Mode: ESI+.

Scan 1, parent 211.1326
67.055 39 C5H7+ (C7H12O3 lost)
79.055 23 C6H7+ (C6H12O3 lost)
81.070 100 C6H9+ (C6H10O3 lost)
91.055 38 C7H7+ (C5H12O3 lost)
95.086 22 C7H11+ (C5H8O3 lost)
105.070 43 C8H9+ (C4H10O3 lost)
119.086 32 C9H11+ (C3H8O3 lost)
121.101 24 C9H13+ (C3H6O3 lost)
123.117 26 C9H15+ (C3H4O3 lost)
147.117 53 C11H15+ (CH2O2 + H2O lost)
What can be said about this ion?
A weak lead: FA 12:2;O2, C12H20O4, [M+H-H2O]+. (p = 0.58). Energy setting: 27.5.

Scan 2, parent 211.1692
71.050 65 C4H7O+ (C9H16O lost)
81.070 61 C6H9+ (C7H14O2 lost)
93.070 47 C7H9+ (C6H14O2 lost)
95.086 100 C7H11+ (C6H12O2 lost)
107.086 44 C8H11+ (C5H12O2 lost)
109.101 55 C8H13+ (C5H10O2 lost)
123.117 57 C9H15+ (C4H8O2 lost)
135.117 96 C10H15+ (C3H8O2 lost)
175.148 56 C13H19+ (2 H2O lost)
211.169 64 C13H23O2+ precursor
Identity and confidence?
Probably FA 13:1;O, C13H24O3, as [M+H-H2O]+. (p = 0.71). Energy setting: 27.5.

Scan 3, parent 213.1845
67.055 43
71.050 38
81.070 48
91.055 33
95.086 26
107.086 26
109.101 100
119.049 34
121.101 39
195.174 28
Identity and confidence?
Precursor loses H2O to 195.174. By mass alone: 109.101 C8H13+, 95.086 C7H11+, 81.070 C6H9+, 71.050 C4H7O+. Energy setting: 27.5.

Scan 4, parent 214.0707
56.050 20 C3H6N+ (C6H6O5 lost)
68.050 30 C4H6N+ (C5H6O5 lost)
70.066 47 C4H8N+ (C5H4O5 lost)
72.081 28
84.081 23 C5H10N+ (C4H2O5 lost)
106.065 23 C7H8N+ (C2H4O5 lost)
124.076 30 C7H10NO+ (C2H2O4 lost)
150.969 24
152.070 46 C8H10NO2+ (CH2O3 lost)
214.071 100 C9H12NO5+ precursor
Identity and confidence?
Likely formula C9H11NO5 ([M+H]+, ion C9H12NO5+). (p = 0.70). Energy setting: 27.5.
Ranked candidates for C9H11NO5 [M+H]+: CCC(=O)C1=C(O)OC(C)C(C(=O)O)=N1 0.36; CC12CC(=O)N1C(C(=O)O)C(=CCO)O2 0.10; 2-(but-2-ynoylamino)pentanedioic acid, CC#CC(=O)NC(CCC(=O)O)C(=O)O 0.05; other 0.49

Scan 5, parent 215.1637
67.055 31 C5H7+ (C7H16O3 lost)
69.070 29 C5H9+ (C7H14O3 lost)
81.070 74 C6H9+ (C6H14O3 lost)
95.086 100 C7H11+ (C5H12O3 lost)
97.065 27 C6H9O+ (C6H14O2 lost)
105.070 33 C8H9+ (C4H14O3 lost)
119.085 39 C9H11+ (C3H12O3 lost)
133.101 32 C10H13+ (C2H10O3 lost)
161.132 75 C12H17+ (3 H2O lost)
179.143 25 C12H19O+ (2 H2O lost)
Best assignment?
Likely formula C12H22O3 ([M+H]+, ion C12H23O3+). (p = 0.85). Energy setting: 27.5.

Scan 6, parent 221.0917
130.065 56 C9H8N+ (C2H5NO3 lost)
132.044 34 C8H6NO+ (C3H7NO2 lost)
134.060 6 C8H8NO+ (C3H5NO2 lost)
157.076 22 C10H9N2+ (CH2O2 + H2O lost)
158.060 72 C10H8NO+ (CH5NO2 lost)
162.055 14 C9H8NO2+ (C2H5NO lost)
175.086 100 C10H11N2O+ (CH2O2 lost)
186.055 6 C11H8NO2+ (H2O + NH3 lost)
204.065 16 C11H10NO3+ (NH3 lost)
221.092 23 C11H13N2O3+ precursor
Which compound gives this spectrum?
Tentatively Oxindolylalanine, NC(CC1C(=O)Nc2ccccc21)C(=O)O (C11H12N2O3, [M+H]+). (p = 0.62). Energy setting: 27.5.
Ranked candidates for C11H12N2O3 [M+H]+: Oxindolylalanine, NC(CC1C(=O)Nc2ccccc21)C(=O)O 0.62; O=C(O)C1CC2c3ccccc3NOC2N1 0.04; 2-(3-amino-2-oxo-3,4-dihydro-1H-quinolin-4-yl)acetic acid, NC1C(=O)Nc2ccccc2C1CC(=O)O 0.04; O=C(O)C1CC2(O)c3ccccc3NC2N1 0.03; other 0.27

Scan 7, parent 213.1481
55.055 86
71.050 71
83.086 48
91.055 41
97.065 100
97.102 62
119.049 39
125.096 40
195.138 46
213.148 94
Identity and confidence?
Precursor loses H2O to 195.138. By mass alone: 125.096 C8H13O+, 97.102 C7H13+, 97.065 C6H9O+, 83.086 C6H11+, 71.050 C4H7O+. Energy setting: 27.5.

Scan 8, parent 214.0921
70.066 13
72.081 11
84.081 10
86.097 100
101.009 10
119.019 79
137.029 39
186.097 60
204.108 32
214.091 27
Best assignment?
Precursor loses CO to 186.097. By mass alone: 86.097 C5H12N+, 84.081 C5H10N+, 72.081 C4H10N+. Energy setting: 27.5.

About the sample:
Source given for the study: Polygonatum cyrtonema
Acquired on: Q Exactive
Dataset: Reference metabolome of Polygonatum cyrtonema, several tissues, redundant spectra removed
